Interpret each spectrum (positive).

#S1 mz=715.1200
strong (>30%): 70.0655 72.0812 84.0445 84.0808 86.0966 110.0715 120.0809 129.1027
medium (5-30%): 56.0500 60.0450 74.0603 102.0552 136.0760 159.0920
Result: By mass alone: 159.0920 C10H11N2+, 136.0760 C8H10NO+, 129.1027 C6H13N2O+, 120.0809 C8H10N+, 110.0715 C5H8N3+, 102.0552 C4H8NO2+, 86.0966 C5H12N+, 84.0808 C5H10N+, 84.0445 C4H6NO+, 74.0603 C3H8NO+, 72.0812 C4H10N+, 70.0655 C4H8N+, 60.0450 C2H6NO+, 56.0500 C3H6N+. Commonly read as 136.0760 (tyrosine immonium), 120.0809 (phenylalanine immonium), 110.0715 (histidine immonium), though other structures fit. RT 326 s.

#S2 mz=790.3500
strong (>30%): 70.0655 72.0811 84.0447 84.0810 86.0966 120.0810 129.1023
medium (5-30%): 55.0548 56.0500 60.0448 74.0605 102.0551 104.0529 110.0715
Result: By mass alone: 129.1023 C6H13N2O+, 120.0810 C8H10N+, 110.0715 C5H8N3+, 102.0551 C4H8NO2+, 86.0966 C5H12N+, 84.0810 C5H10N+, 84.0447 C4H6NO+, 74.0605 C3H8NO+, 72.0811 C4H10N+, 70.0655 C4H8N+, 60.0448 C2H6NO+, 56.0500 C3H6N+, 55.0548 C4H7+. Commonly read as 120.0810 (phenylalanine immonium), 110.0715 (histidine immonium), 86.0966 (leucine or isoleucine immonium), though other structures fit. RT 325 s.

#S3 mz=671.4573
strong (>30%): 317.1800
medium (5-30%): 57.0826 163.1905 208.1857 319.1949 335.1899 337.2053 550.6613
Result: Tentative formulas, best first: C37H69O6P2+ 0.44. RT 448 s.

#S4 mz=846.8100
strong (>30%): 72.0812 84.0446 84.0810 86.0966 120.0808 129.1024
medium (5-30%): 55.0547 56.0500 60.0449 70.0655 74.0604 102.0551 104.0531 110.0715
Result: By mass alone: 129.1024 C6H13N2O+, 120.0808 C8H10N+, 110.0715 C5H8N3+, 102.0551 C4H8NO2+, 86.0966 C5H12N+, 84.0810 C5H10N+, 84.0446 C4H6NO+, 74.0604 C3H8NO+, 72.0812 C4H10N+, 70.0655 C4H8N+, 60.0449 C2H6NO+, 56.0500 C3H6N+, 55.0547 C4H7+. Commonly read as 120.0808 (phenylalanine immonium), 110.0715 (histidine immonium), 86.0966 (leucine or isoleucine immonium), though other structures fit. RT 320 s.

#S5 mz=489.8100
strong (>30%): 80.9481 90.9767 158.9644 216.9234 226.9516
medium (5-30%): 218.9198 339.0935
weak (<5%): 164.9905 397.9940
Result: Reads as inorganic or metal-containing ion. RT 706 s.

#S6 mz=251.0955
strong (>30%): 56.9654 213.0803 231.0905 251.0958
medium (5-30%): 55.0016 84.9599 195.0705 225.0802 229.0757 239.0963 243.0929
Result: Likely calcium adduct ion: CaC12H19O3+. RT 386 s.

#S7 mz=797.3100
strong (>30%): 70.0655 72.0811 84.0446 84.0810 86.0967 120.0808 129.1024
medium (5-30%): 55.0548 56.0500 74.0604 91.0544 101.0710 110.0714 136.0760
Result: By mass alone: 136.0760 C8H10NO+, 129.1024 C6H13N2O+, 120.0808 C8H10N+, 110.0714 C5H8N3+, 101.0710 C4H9N2O+, 91.0544 C7H7+, 86.0967 C5H12N+, 84.0810 C5H10N+, 84.0446 C4H6NO+, 74.0604 C3H8NO+, 72.0811 C4H10N+, 70.0655 C4H8N+, 56.0500 C3H6N+, 55.0548 C4H7+. Commonly read as 136.0760 (tyrosine immonium), 120.0808 (phenylalanine immonium), 110.0714 (histidine immonium), though other structures fit. RT 319 s.

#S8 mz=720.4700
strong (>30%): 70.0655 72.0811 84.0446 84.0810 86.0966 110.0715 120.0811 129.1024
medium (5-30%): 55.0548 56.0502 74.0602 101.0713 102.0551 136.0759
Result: By mass alone: 136.0759 C8H10NO+, 129.1024 C6H13N2O+, 120.0811 C8H10N+, 110.0715 C5H8N3+, 102.0551 C4H8NO2+, 101.0713 C4H9N2O+, 86.0966 C5H12N+, 84.0810 C5H10N+, 84.0446 C4H6NO+, 74.0602 C3H8NO+, 72.0811 C4H10N+, 70.0655 C4H8N+. Commonly read as 136.0759 (tyrosine immonium), 120.0811 (phenylalanine immonium), 110.0715 (histidine immonium), though other structures fit. RT 306 s.

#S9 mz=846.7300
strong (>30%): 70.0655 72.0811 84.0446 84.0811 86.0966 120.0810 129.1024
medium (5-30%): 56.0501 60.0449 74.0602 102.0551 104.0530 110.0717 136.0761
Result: By mass alone: 136.0761 C8H10NO+, 129.1024 C6H13N2O+, 120.0810 C8H10N+, 110.0717 C5H8N3+, 102.0551 C4H8NO2+, 86.0966 C5H12N+, 84.0811 C5H10N+, 84.0446 C4H6NO+, 74.0602 C3H8NO+, 72.0811 C4H10N+, 70.0655 C4H8N+, 60.0449 C2H6NO+. Commonly read as 120.0810 (phenylalanine immonium), 110.0717 (histidine immonium), 86.0966 (leucine or isoleucine immonium), though other structures fit. RT 327 s.

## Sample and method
Sample origin: Mus musculus
Acquired on: Q Exactive
Run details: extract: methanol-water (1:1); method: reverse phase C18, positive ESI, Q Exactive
Project: ABX 3D Mouse Plates 1-16
Tags: 3DMouse
